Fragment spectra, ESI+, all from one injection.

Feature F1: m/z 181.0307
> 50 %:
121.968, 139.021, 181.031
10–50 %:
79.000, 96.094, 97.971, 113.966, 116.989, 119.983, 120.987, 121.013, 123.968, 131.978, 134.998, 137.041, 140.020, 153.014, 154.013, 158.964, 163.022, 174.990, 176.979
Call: Precursor loses C2H2O to 139.021, CO2 to 137.041. No formula scored well. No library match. Elutes at 1.2 min.

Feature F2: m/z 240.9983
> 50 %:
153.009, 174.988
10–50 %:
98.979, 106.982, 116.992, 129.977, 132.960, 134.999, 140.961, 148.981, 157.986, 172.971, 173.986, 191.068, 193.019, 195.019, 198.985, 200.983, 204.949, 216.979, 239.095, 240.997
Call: No formula scored well. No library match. Elutes at 1.1 min.

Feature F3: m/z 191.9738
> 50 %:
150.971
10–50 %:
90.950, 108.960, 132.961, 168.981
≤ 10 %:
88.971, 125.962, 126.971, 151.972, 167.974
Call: Likely inorganic or metal-containing ion. Elutes at 1.1 min.

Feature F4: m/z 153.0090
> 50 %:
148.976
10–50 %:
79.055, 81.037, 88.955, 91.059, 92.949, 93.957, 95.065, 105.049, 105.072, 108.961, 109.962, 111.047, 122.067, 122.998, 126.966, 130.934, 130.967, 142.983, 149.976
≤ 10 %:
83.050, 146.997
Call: Precursor loses CH2O to 122.998. No formula scored well. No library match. Elutes at 1.1 min.

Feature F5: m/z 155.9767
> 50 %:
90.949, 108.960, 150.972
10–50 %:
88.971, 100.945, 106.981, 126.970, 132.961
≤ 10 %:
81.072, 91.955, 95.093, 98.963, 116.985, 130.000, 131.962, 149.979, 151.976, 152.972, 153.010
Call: Likely inorganic or metal-containing ion. Elutes at 1.0 min.

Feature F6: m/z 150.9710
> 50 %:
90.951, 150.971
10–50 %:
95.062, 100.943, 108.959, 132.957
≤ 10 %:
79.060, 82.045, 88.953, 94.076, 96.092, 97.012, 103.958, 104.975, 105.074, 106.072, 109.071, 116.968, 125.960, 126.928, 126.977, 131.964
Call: Precursor loses C2H2O to 108.959, C2H4O2 to 90.951. No formula scored well. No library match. Elutes at 1.1 min.

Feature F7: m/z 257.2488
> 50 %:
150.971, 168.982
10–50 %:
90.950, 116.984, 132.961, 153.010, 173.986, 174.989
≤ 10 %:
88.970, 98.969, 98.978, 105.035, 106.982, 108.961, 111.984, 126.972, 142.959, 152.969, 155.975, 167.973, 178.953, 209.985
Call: Likely inorganic or metal-containing ion. Elutes at 1.1 min.

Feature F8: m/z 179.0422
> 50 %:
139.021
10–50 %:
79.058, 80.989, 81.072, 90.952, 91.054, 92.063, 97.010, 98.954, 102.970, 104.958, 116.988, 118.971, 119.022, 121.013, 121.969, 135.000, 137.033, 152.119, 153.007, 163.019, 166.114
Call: Precursor loses C2H4O2 to 119.022. No formula scored well. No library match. Elutes at 1.2 min.

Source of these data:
Organisms in the study include: Mus musculus, Leishmania major
MS platform: maXis
Preparation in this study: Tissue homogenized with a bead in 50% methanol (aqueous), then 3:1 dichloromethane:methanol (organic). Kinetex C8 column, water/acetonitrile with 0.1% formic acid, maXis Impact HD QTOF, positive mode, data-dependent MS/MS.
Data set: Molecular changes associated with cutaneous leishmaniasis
Tags: Leishmania major, cutaneous leishmaniasis, footpads, cell culture, parasite
MassIVE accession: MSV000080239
